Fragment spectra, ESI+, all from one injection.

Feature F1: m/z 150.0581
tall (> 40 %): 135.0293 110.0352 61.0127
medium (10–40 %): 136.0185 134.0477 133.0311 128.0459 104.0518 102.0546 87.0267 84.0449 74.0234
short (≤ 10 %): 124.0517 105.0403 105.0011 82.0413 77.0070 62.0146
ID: The ion is C5H12NO2S+. Much of the strong signal is not assigned to this ion. Retention time: 0.3 min.

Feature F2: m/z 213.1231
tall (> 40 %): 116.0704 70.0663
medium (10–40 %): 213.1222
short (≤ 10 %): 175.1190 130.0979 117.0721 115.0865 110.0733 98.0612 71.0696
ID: The ion is C10H17N2O3+. A better scan would help confirm this. Retention time: 0.3 min.

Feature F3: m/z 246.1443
tall (> 40 %): 226.1185 116.0701 [C5H10NO2+] 86.0970 [C5H12N+] 84.0447 [C4H6NO+]
medium (10–40 %): 227.1027 181.0981 148.0617 147.1128 [C6H15N2O2+ (loss of C4H5NO2)] 133.0614 [C4H9N2O3+] 130.0873 130.0509 84.0815 [C5H10N+] 83.0609 [C4H7N2+] 72.0815 [C4H10N+] 70.0658 [C4H8N+]
short (≤ 10 %): 129.0651 [C5H9N2O2+] 102.0577 85.0470
ID: C10H20N3O4+; most likely C10H19N3O4 as [M+H]+. No structure assigned. Class: Carboxylic acids and derivatives. Estimated probability 0.88. Retention time: 0.3 min.

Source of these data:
Source given for the study: food metagenome
Instrument: maXis
Study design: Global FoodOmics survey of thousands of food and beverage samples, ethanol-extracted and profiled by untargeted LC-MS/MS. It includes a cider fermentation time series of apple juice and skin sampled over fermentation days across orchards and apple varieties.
This injection: material: food; extract: ethanol-water; method: C18 reverse phase, positive ESI, maXis Impact HD
Title: GFOP - Food - Plate1-26;28
